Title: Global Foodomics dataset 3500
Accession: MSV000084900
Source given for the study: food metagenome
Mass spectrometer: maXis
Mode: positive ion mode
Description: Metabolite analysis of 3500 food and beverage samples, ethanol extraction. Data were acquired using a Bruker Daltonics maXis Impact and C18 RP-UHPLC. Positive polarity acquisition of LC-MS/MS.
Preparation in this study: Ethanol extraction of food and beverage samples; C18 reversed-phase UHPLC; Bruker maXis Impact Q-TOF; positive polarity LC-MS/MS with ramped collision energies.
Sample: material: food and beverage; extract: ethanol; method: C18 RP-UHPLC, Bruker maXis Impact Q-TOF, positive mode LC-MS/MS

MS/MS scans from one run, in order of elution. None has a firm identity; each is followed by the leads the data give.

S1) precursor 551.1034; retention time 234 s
127.0382:57[C6H7O3+] 131.0489:155[C9H7O+] 139.0396:114 151.0404:80 163.0782:48 207.1010:74[C12H15O3+] 303.0497:999[C15H11O7+] 304.0506:176 319.0813:75[C16H15O7+] 367.0820:60[C20H15O7+]
ID: Likely Quercetin 3-O-malonylglucoside, O=C(O)CC(=O)OCC1OC(Oc2c(-c3ccc(O)c(O)c3)oc3cc(O)cc(O)c3c2=O)C(O)C(O)C1O or a close isomer (C24H22O15, [M+H]+). Class: Flavonoids.

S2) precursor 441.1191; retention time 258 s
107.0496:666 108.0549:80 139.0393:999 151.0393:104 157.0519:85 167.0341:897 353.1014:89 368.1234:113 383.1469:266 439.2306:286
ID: Fragments with one fitting formula: 107.0496 C7H7O+. Formula candidates: C24H17N4O5+ (score 0.11, explains 75%). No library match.

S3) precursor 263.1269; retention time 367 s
145.0647:123[C10H9O+] 161.0937:135 173.0610:134 174.0676:291[C11H10O2+•] 191.0711:639 205.0862:146[C12H13O3+] 206.0931:999[C12H14O3+•] 218.0568:102 221.1166:266[C13H17O3+] 233.0812:595[C13H13O4+]
ID: Likely COc1cc(C(C)=O)c(OC)c2c1OC(C)(C)C=C2 or a close isomer (C15H18O4, [M+H]+). Class: Benzopyrans.
Ranked candidates for C15H18O4 [M+H]+: COc1cc(C(C)=O)c(OC)c2c1OC(C)(C)C=C2 (9%) | Methylripariochromene A, COc1c(C(C)=O)cc2c(c1OC)OC(C)(C)C=C2 (6%) | not listed (85%)
